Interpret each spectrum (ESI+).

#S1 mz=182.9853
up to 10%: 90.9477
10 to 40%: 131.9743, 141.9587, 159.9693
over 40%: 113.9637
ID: Likely inorganic or metal-containing ion. RT 13.2 min.

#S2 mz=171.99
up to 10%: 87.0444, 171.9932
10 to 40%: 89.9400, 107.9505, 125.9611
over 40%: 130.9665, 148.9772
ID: Likely inorganic or metal-containing ion. RT 13.5 min.

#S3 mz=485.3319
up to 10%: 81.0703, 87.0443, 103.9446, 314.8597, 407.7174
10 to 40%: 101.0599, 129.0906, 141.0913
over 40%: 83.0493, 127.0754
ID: Fragments with one fitting formula: 141.0913 C8H13O2+, 127.0754 C7H11O2+, 101.0599 C5H9O2+, 87.0443 C4H7O2+, 83.0493 C5H7O+, 81.0703 C6H9+. RT 13.6 min.

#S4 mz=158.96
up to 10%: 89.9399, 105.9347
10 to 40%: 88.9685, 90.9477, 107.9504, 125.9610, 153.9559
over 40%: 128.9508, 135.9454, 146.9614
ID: Likely inorganic or metal-containing ion. RT 13.4 min.

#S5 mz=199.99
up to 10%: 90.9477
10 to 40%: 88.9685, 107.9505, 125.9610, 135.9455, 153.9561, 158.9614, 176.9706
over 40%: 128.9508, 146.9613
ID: Likely inorganic or metal-containing ion. RT 13.7 min.

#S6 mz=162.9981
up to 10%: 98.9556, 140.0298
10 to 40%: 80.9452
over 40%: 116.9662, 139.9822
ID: Likely inorganic or metal-containing ion. RT 13.4 min.

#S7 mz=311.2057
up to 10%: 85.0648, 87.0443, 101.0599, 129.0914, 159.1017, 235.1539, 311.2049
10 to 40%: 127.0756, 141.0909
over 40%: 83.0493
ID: Fragments with one fitting formula: 129.0914 C7H13O2+, 127.0756 C7H11O2+, 101.0599 C5H9O2+, 87.0443 C4H7O2+, 83.0493 C5H7O+. RT 13.7 min.

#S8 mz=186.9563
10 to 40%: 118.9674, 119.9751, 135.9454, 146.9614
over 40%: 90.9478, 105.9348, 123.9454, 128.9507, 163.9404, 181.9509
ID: Likely inorganic or metal-containing ion. RT 13.3 min.

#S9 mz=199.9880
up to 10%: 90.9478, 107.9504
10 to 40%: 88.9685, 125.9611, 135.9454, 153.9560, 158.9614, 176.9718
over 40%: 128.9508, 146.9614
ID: Likely inorganic or metal-containing ion. RT 13.3 min.

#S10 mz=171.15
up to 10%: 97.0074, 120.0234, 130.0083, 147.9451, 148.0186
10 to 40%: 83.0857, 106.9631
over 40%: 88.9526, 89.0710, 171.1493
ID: Fragments with one fitting formula: 89.0710 C3H9N2O+, 83.0857 C6H11+. RT 13.3 min.

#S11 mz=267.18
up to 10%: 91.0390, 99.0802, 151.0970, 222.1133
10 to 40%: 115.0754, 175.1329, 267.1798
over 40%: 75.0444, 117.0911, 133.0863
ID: Fragments with one fitting formula: 133.0863 C6H13O3+, 117.0911 C6H13O2+, 91.0390 C3H7O3+, 75.0444 C3H7O2+. RT 13.5 min.

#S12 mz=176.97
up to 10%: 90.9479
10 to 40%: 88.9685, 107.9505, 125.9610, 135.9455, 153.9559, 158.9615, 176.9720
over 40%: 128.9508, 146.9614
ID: Likely inorganic or metal-containing ion. RT 13.4 min.

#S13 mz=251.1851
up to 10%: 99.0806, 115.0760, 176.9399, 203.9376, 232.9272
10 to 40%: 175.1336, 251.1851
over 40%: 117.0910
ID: Fragments with one fitting formula: 117.0910 C6H13O2+. RT 13.7 min.

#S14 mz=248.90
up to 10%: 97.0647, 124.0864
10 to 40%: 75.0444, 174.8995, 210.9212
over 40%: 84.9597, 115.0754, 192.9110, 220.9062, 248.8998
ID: Likely inorganic or metal-containing ion. RT 13.2 min.

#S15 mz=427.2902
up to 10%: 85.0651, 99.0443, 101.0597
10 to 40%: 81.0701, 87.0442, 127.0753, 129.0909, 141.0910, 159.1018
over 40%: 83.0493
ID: Fragments with one fitting formula: 159.1018 C8H15O3+, 141.0910 C8H13O2+, 127.0753 C7H11O2+, 101.0597 C5H9O2+, 99.0443 C5H7O2+, 87.0442 C4H7O2+, 85.0651 C5H9O+, 83.0493 C5H7O+, 81.0701 C6H9+. RT 13.7 min.

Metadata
Source given for the study: environmental samples
Instrument: Q Exactive
Preparation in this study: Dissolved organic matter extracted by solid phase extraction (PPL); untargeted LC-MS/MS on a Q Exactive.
Setting: coral reef incubation experiment
Material: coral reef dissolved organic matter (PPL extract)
Extract: solid phase extraction PPL
Data set: Coral reef DOM - REACTOME Hawaii 2017
Tags: Coral, Incubation, Marine DOM
